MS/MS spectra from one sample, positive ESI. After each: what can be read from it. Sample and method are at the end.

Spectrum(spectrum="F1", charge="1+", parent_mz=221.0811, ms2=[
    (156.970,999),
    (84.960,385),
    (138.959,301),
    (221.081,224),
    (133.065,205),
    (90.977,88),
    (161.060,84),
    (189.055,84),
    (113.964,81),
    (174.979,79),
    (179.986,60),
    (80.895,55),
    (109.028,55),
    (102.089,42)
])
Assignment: Best ion formula, uncertain: C12H13O4+. This spectrum alone may not be enough to confirm it. Much of the strong signal is not assigned to this ion. Observed at 6.9 min.

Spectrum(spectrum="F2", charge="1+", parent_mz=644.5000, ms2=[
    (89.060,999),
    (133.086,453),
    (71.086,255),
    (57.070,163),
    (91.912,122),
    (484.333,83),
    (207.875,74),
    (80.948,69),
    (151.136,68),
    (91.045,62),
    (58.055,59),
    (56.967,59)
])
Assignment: Fragments with one fitting formula: 133.086 C6H13O3+, 89.060 C4H9O2+, 71.086 C5H11+, 57.070 C4H9+. Commonly read as 133.086 (polyethylene glycol unit), 89.060 (polyethylene glycol unit), though other structures fit. Observed at 7.0 min.

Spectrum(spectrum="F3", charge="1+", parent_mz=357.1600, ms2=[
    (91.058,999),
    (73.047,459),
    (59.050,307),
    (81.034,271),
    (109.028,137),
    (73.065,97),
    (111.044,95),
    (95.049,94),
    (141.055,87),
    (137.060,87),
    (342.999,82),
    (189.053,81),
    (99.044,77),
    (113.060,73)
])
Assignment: Fragments with one fitting formula: 141.055 C7H9O3+, 137.060 C8H9O2+, 109.028 C6H5O2+, 99.044 C5H7O2+, 95.049 C6H7O+, 81.034 C5H5O+, 73.065 C4H9O+, 59.050 C3H7O+. Observed at 6.4 min.

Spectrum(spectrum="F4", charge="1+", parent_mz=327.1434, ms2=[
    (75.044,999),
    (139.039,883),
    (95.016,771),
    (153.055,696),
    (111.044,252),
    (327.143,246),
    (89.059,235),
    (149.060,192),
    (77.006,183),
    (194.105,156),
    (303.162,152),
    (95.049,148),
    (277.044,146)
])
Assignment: Best ion formula, uncertain: C16H23O7+. Another ion of the same compound would help confirm this. Confidence 0.69. Observed at 6.5 min.

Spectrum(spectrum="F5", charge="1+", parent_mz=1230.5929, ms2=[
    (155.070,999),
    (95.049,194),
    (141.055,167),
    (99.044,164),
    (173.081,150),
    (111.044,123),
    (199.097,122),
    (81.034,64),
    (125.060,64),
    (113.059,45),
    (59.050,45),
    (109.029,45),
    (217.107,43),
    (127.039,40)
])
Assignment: Fragments: 155.070 C8H11O3+, 141.055 C7H9O3+, 99.044 C5H7O2+, 95.049 C6H7O+. Best ion formula, uncertain: C59H92NO26+. Confidence 0.69. Observed at 6.5 min.

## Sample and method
Organism or sample type: Homo sapiens
Mass spectrometer: Q Exactive
This injection: extract: 80% methanol; time: waking; material: saliva
Project: SEED - Saliva Dataset
Keywords: saliva, human, SEED
Repository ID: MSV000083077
